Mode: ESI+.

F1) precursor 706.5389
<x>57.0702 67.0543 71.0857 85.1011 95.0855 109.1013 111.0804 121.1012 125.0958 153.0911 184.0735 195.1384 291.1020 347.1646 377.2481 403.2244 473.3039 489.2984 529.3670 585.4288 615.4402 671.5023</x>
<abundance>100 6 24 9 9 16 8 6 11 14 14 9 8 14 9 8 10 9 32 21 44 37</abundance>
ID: Ion formula probably C45H72NO5+. Retention 258 s.
Peaks: 671.5023 C45H67O4+ loss of H2O + NH3; 377.2481 C26H33O2+; 347.1646 C23H23O3+; 291.1020 C19H15O3+; 195.1384 C12H19O2+; 184.0735 C9H12O4+•; 153.0911 C9H13O2+; 125.0958 C8H13O+; 121.1012 C9H13+; 111.0804 C7H11O+; 109.1013 C8H13+; 95.0855 C7H11+; 85.1011 C6H13+; 71.0857 C5H11+; 67.0543 C5H7+; 57.0702 C4H9+

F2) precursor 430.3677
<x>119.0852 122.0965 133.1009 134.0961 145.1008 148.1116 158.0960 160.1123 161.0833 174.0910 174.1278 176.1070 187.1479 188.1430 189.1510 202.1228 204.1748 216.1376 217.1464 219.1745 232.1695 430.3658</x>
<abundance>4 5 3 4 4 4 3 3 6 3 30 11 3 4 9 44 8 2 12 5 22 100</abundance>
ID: Ion formula probably C28H48NO2+. Retention 252 s.
Peaks: 430.3658 C28H48NO2+ precursor; 232.1695 C15H22NO+ loss of C13H26O; 219.1745 C15H23O+; 217.1464 C14H19NO+•; 216.1376 C14H18NO+; 204.1748 C14H22N+; 202.1228 C13H16NO+; 189.1510 C13H19N+•; 188.1430 C13H18N+; 187.1479 C14H19+; 176.1070 C11H14NO+; 174.1278 C12H16N+; 174.0910 C11H12NO+; 161.0833 C10H11NO+•; 160.1123 C11H14N+; 158.0960 C11H12N+; 148.1116 C10H14N+; 145.1008 C11H13+; 134.0961 C9H12N+; 133.1009 C10H13+; 122.0965 C8H12N+; 119.0852 C9H11+

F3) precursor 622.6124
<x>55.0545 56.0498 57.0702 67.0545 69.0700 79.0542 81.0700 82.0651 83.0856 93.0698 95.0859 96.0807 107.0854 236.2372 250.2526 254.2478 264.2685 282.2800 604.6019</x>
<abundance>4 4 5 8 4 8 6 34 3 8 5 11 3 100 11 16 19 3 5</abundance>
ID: A weak lead: Cer 40:1;O2, C40H79NO3, [M+H]+. Retention 275 s.
Peaks: 604.6019 C40H78NO2+ loss of H2O; 264.2685 C18H34N+; 254.2478 C16H32NO+; 250.2526 C17H32N+; 236.2372 C16H30N+; 96.0807 C6H10N+; 95.0859 C7H11+; 93.0698 C7H9+; 82.0651 C5H8N+; 81.0700 C6H9+; 79.0542 C6H7+; 69.0700 C5H9+; 67.0545 C5H7+; 57.0702 C4H9+; 56.0498 C3H6N+

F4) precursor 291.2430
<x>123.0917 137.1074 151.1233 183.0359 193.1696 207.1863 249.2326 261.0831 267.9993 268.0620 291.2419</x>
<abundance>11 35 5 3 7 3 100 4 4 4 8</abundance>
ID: Ion formula probably C18H31N2O+. Retention 280 s.
Peaks: 291.2419 C18H31N2O+ precursor; 249.2326 C16H29N2+ loss of C2H2O; 193.1696 C12H21N2+ loss of C6H10O; 151.1233 C9H15N2+ loss of C9H16O; 137.1074 C8H13N2+ loss of C10H18O; 123.0917 C7H11N2+ loss of C11H20O

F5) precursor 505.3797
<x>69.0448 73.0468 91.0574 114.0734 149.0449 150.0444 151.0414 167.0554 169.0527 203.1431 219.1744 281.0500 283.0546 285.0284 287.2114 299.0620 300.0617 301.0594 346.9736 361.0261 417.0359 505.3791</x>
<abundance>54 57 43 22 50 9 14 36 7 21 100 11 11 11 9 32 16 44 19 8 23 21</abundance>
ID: Fragments with one fitting formula: 149.0449 C5H9O5+, 69.0448 C3H5N2+. Retention 287 s.

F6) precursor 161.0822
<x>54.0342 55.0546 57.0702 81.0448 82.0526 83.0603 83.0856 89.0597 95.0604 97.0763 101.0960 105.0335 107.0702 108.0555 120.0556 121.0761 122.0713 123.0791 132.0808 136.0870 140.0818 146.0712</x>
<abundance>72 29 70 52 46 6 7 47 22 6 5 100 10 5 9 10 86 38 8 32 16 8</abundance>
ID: Composition C8H9N4+; not identified further. Retention 279 s.

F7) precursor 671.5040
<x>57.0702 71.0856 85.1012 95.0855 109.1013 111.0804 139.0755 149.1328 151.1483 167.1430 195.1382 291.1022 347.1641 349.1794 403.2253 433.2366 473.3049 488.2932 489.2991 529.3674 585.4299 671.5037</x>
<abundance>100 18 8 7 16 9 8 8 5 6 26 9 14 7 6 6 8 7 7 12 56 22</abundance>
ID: Ranked ion formulas (unconfirmed): C45H67O4+ 0.50. Top candidate: [M+H]+ of C45H66O4. If C45H67O4+: fragments: 585.4299 C40H57O3+, 529.3674 C36H49O3+, 489.2991 C32H41O4+, 473.3049 C32H41O3+, 433.2366 C28H33O4+, 349.1794 C23H25O3+, 347.1641 C23H23O3+, 291.1022 C19H15O3+, 195.1382 C12H19O2+, 167.1430 C11H19O+, 151.1483 C11H19+, 149.1328 C11H17+, 139.0755 C8H11O2+, 111.0804 C7H11O+, 109.1013 C8H13+, 95.0855 C7H11+, 85.1012 C6H13+, 71.0856 C5H11+, 57.0702 C4H9+. Retention 259 s.

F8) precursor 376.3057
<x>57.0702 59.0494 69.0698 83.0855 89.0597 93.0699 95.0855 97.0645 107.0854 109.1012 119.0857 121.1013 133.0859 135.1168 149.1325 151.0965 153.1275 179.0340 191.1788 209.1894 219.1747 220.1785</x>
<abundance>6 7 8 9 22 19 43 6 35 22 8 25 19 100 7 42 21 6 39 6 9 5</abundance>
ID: Ion C20H42NO5+, likely [M+NH4]+ of C20H38O5; structure open. Retention 276 s.
Peaks: 191.1788 C14H23+ loss of C6H19NO5; 153.1275 C10H17O+; 151.0965 C6H15O4+; 149.1325 C11H17+; 135.1168 C10H15+; 121.1013 C9H13+; 119.0857 C9H11+; 109.1012 C8H13+; 107.0854 C8H11+; 97.0645 C6H9O+; 95.0855 C7H11+; 93.0699 C7H9+; 83.0855 C6H11+; 69.0698 C5H9+; 59.0494 C3H7O+; 57.0702 C4H9+

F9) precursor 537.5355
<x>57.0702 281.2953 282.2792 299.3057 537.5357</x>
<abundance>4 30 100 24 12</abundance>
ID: [M+H]+ of C34H68N2O2; probably N-[2-(hexadecanoylamino)ethyl]hexadecanamide, CCCCCCCCCCCCCCCC(=O)NCCNC(=O)CCCCCCCCCCCCCCC or a near isomer. Class: Fatty Acyls. Retention 268 s.
Chance of each structure for C34H68N2O2 [M+H]+: N-[2-(hexadecanoylamino)ethyl]hexadecanamide, CCCCCCCCCCCCCCCC(=O)NCCNC(=O)CCCCCCCCCCCCCCC, p=0.73; 2-hexyl-N-[2-(2-hexyldecanoylamino)ethyl]decanamide, CCCCCCCCC(CCCCCC)C(=O)NCCNC(=O)C(CCCCCC)CCCCCCCC, p=0.04; none of these, p=0.23
Peaks: 537.5357 C34H69N2O2+ precursor; 299.3057 C18H39N2O+; 282.2792 C18H36NO+; 281.2953 C18H37N2+; 57.0702 C4H9+

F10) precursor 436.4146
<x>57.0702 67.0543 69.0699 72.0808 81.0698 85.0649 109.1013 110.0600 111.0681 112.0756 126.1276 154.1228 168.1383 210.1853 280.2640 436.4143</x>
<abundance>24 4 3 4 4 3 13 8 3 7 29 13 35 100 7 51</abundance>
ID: Ranked ion formulas (unconfirmed): C28H54NO2+ 0.90. If C28H54NO2+: peaks explained: 280.2640 C18H34NO+, 210.1853 C13H24NO+, 168.1383 C10H18NO+, 154.1228 C9H16NO+, 126.1276 C8H16N+, 112.0756 C6H10NO+, 110.0600 C6H8NO+, 109.1013 C8H13+, 57.0702 C4H9+. Retention 264 s.

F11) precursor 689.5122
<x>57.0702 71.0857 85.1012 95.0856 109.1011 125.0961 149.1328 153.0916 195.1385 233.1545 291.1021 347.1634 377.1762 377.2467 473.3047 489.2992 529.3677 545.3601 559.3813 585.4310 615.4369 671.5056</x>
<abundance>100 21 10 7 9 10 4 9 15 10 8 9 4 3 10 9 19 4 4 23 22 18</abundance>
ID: Fragments with one fitting formula: 125.0961 C8H13O+, 109.1011 C8H13+, 95.0856 C7H11+, 85.1012 C6H13+, 71.0857 C5H11+, 57.0702 C4H9+. Retention 264 s.

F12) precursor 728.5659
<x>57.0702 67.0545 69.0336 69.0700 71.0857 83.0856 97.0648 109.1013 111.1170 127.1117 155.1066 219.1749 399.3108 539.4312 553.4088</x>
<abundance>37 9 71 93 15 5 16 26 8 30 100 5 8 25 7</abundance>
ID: Ranked ion formulas (unconfirmed): C41H78NO9+ 0.52. Top candidate: [M+H]+ of C41H77NO9. If C41H78NO9+: fragments: 553.4088 C32H57O7+, 539.4312 C32H59O6+, 399.3108 C23H43O5+, 219.1749 C15H23O+, 155.1066 C9H15O2+, 127.1117 C8H15O+, 111.1170 C8H15+, 109.1013 C8H13+, 97.0648 C6H9O+, 83.0856 C6H11+, 71.0857 C5H11+, 69.0700 C5H9+, 69.0336 C4H5O+, 67.0545 C5H7+, 57.0702 C4H9+. Retention 252 s.

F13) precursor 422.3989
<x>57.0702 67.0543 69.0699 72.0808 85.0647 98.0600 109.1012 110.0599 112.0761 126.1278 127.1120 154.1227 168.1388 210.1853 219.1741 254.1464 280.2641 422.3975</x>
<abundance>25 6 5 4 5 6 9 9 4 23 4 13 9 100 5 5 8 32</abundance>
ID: Ranked ion formulas (unconfirmed): C27H52NO2+ 0.89. If C27H52NO2+: main product ions: 280.2641 C18H34NO+, 219.1741 C15H23O+, 210.1853 C13H24NO+, 168.1388 C10H18NO+, 154.1227 C9H16NO+, 127.1120 C8H15O+, 126.1278 C8H16N+, 110.0599 C6H8NO+, 109.1012 C8H13+, 98.0600 C5H8NO+, 85.0647 C5H9O+, 69.0699 C5H9+, 67.0543 C5H7+, 57.0702 C4H9+. Retention 253 s.

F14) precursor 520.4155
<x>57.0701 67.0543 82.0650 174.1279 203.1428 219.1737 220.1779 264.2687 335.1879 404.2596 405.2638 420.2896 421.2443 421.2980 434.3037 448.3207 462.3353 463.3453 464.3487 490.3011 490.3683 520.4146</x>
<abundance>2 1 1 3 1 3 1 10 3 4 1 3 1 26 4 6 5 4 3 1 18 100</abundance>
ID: Fragments with one fitting formula: 174.1279 C12H16N+, 57.0701 C4H9+. Ranked ion formulas (unconfirmed): C35H54NO2+ 0.50. Retention 270 s.

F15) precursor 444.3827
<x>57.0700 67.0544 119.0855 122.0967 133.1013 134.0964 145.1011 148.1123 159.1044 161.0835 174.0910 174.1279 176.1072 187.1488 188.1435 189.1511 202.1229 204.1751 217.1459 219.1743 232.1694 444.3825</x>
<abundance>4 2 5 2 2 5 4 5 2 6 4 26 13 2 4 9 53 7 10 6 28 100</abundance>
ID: Ranked ion formulas (unconfirmed): C29H50NO2+ 0.56. Top candidate: [M+H]+ of C29H49NO2. If C29H50NO2+: main product ions: 232.1694 C15H22NO+, 219.1743 C15H23O+, 204.1751 C14H22N+, 202.1229 C13H16NO+, 188.1435 C13H18N+, 187.1488 C14H19+, 176.1072 C11H14NO+, 174.1279 C12H16N+, 174.0910 C11H12NO+, 148.1123 C10H14N+, 145.1011 C11H13+, 134.0964 C9H12N+, 133.1013 C10H13+, 122.0967 C8H12N+, 119.0855 C9H11+, 67.0544 C5H7+, 57.0700 C4H9+. Retention 263 s.

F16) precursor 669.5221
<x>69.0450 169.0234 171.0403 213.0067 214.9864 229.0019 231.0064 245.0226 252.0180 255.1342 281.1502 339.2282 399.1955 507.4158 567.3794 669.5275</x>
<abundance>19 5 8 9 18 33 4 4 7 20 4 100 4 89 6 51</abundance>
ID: Fragments with one fitting formula: 171.0403 C6H7N2O4+, 69.0450 C3H5N2+. Retention 274 s.

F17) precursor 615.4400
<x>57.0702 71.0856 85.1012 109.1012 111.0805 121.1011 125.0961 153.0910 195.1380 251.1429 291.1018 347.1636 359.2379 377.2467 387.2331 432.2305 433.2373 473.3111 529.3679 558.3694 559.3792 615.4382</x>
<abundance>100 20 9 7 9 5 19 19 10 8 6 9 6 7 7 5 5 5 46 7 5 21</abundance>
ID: Ranked ion formulas (unconfirmed): C41H59O4+ 0.60. Top candidate: [M+H]+ of C41H58O4. If C41H59O4+: assigned ions: 559.3792 C37H51O4+, 529.3679 C36H49O3+, 433.2373 C28H33O4+, 377.2467 C26H33O2+, 359.2379 C26H31O+, 347.1636 C23H23O3+, 291.1018 C19H15O3+, 251.1429 C18H19O+, 195.1380 C12H19O2+, 153.0910 C9H13O2+, 125.0961 C8H13O+, 121.1011 C9H13+, 111.0805 C7H11O+, 109.1012 C8H13+, 85.1012 C6H13+, 71.0856 C5H11+, 57.0702 C4H9+. Retention 261 s.

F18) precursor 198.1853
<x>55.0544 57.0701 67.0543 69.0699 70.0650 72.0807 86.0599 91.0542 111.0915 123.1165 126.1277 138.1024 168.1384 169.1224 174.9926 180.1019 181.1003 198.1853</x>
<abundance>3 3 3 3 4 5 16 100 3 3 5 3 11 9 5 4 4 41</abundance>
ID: Ion formula probably C12H24NO+. Retention 275 s.
Peaks: 198.1853 C12H24NO+ precursor; 168.1384 C10H18NO+ loss of C2H6; 126.1277 C8H16N+ loss of C4H8O; 91.0542 C7H7+ loss of C5H17NO; 86.0599 C4H8NO+ loss of C8H16; 72.0807 C4H10N+ loss of C8H14O

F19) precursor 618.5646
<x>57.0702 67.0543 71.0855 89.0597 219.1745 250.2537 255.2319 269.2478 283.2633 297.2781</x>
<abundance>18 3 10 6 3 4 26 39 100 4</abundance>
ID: Ion formula probably C36H76NO6+. Retention 276 s.
Chance of each structure for C36H72O6 [M+NH4]+: 2-[2-[2-(2-dodecoxyethoxy)ethoxy]ethoxy]ethyl hexadecanoate, CCCCCCCCCCCCCCCC(=O)OCCOCCOCCOCCOCCCCCCCCCCCC, p=0.10; CCCCCCCCCCCCCCCCCCCCCCCCCCCC(=O)OCCOCCOCCOCCO (in silico), p=0.09; 2-(hydroxymethyl)-6-triacontan-2-yloxyoxane-3,4,5-triol, CCCCCCCCCCCCCCCCCCCCCCCCCCCCC(C)OC1OC(CO)C(O)C(O)C1O, p=0.03; none of these, p=0.78
Peaks: 283.2633 C18H35O2+; 269.2478 C17H33O2+; 255.2319 C16H31O2+; 71.0855 C5H11+; 57.0702 C4H9+

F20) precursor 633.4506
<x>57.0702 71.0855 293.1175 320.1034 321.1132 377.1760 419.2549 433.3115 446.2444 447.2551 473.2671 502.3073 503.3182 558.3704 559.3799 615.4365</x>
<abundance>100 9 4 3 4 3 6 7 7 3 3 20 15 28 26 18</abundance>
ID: Fragments with one fitting formula: 71.0855 C5H11+, 57.0702 C4H9+. Retention 265 s.

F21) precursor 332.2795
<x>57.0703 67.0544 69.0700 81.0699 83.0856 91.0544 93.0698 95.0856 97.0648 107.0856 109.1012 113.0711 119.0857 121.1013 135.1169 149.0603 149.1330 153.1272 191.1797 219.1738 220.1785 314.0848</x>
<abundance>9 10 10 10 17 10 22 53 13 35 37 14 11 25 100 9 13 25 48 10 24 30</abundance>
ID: Ion C18H38NO4+, likely [M+NH4]+ of C18H34O4; structure open. Retention 281 s.
Chance of each structure for C18H34O4 [M+NH4]+: CC(C)CC(C)(C#CC(C)(CC(C)C)OCCO)OCCO, p=0.15; none of these, p=0.85
Peaks: 219.1738 C15H23O+ loss of C3H15NO3; 153.1272 C10H17O+ loss of C8H21NO3; 149.1330 C11H17+ loss of C7H21NO4; 135.1169 C10H15+ loss of C8H23NO4; 121.1013 C9H13+; 119.0857 C9H11+; 109.1012 C8H13+; 107.0856 C8H11+; 97.0648 C6H9O+; 95.0856 C7H11+; 93.0698 C7H9+; 91.0544 C7H7+; 83.0856 C6H11+; 81.0699 C6H9+; 69.0700 C5H9+; 67.0544 C5H7+; 57.0703 C4H9+

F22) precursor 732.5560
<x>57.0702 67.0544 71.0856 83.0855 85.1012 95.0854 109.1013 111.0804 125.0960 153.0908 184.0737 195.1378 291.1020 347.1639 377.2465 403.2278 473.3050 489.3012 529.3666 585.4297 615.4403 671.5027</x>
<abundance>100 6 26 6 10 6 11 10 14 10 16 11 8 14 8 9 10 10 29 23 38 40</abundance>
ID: Ranked ion formulas (unconfirmed): C47H74NO5+ 0.67. If C47H74NO5+: main product ions: 671.5027 C45H67O4+, 615.4403 C41H59O4+, 585.4297 C40H57O3+, 529.3666 C36H49O3+, 489.3012 C32H41O4+, 473.3050 C32H41O3+, 403.2278 C27H31O3+, 377.2465 C26H33O2+, 347.1639 C23H23O3+, 291.1020 C19H15O3+, 195.1378 C12H19O2+, 153.0908 C9H13O2+, 125.0960 C8H13O+, 111.0804 C7H11O+, 109.1013 C8H13+, 95.0854 C7H11+, 85.1012 C6H13+, 83.0855 C6H11+, 71.0856 C5H11+, 67.0544 C5H7+, 57.0702 C4H9+. Retention 261 s.

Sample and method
Mass spectrometer: Q Exactive
Study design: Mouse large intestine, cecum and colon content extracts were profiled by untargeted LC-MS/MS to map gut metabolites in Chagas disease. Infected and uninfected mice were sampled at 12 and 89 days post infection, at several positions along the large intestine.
Sample: method: reverse phase C8, positive ESI, Q Exactive Plus, ddMS2; run type: blank
Project: Mice GIMap Large-Intestine Positive
